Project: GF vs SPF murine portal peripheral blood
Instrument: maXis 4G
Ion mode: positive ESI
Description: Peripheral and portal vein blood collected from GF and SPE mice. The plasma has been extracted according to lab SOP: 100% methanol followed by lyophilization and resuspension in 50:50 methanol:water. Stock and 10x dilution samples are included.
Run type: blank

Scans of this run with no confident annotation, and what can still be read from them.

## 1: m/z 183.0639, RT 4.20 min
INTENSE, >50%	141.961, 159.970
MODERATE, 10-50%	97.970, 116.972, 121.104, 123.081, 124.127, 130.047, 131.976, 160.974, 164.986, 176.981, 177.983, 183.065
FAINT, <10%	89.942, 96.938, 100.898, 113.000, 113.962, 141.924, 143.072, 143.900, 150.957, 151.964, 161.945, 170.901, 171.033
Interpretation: Reads as inorganic or metal-containing ion. A better scan would help confirm this.

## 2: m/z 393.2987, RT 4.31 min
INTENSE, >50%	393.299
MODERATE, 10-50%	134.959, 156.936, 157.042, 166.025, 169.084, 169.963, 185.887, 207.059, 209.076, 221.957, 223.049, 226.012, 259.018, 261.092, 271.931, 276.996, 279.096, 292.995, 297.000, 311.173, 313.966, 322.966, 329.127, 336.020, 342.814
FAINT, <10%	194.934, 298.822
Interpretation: Best ion formula, uncertain: C22H42NaO4+. This ion alone may not settle the call. Some main peaks are unassigned, so the spectrum may be mixed.

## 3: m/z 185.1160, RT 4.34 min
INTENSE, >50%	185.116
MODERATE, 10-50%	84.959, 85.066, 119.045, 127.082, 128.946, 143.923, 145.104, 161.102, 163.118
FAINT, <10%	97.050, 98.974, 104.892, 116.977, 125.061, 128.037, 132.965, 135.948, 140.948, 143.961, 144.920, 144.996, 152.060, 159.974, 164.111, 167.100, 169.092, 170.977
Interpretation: Unassigned.

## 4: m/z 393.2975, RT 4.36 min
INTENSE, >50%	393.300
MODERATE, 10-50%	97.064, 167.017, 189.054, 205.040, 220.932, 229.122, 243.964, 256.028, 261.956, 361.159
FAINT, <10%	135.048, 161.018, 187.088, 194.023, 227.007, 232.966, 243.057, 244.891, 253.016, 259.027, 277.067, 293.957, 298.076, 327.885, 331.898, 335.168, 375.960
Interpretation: Best ion formula, uncertain: C22H42NaO4+. This ion alone may not settle the call.

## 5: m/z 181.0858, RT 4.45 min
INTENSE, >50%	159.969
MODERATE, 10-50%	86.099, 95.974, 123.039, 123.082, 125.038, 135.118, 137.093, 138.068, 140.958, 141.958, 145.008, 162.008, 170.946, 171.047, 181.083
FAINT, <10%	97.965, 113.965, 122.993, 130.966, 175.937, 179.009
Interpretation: Best ion formula, uncertain: C10H13O3+. The call may need more than this one scan. Some main peaks are unassigned, so the spectrum may be mixed.

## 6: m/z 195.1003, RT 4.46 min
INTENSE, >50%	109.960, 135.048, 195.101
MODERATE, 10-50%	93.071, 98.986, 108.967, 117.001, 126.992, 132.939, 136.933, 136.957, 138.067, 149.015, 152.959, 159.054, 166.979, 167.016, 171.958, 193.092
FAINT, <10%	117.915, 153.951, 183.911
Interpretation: Best ion formula, uncertain: C9H16NaO3+. A better scan would help confirm this. Some main peaks are unassigned, so the spectrum may be mixed.

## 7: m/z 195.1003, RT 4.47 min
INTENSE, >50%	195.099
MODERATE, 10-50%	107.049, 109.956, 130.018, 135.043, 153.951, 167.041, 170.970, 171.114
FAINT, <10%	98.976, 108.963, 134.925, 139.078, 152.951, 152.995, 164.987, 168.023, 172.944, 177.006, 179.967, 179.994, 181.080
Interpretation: Best ion formula, uncertain: C9H16NaO3+. A better scan would help confirm this.

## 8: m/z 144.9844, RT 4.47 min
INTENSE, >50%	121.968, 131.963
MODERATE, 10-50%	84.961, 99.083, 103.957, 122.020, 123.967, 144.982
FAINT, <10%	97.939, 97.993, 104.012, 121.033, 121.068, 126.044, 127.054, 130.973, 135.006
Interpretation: Reads as inorganic or metal-containing ion. A better scan would help confirm this.
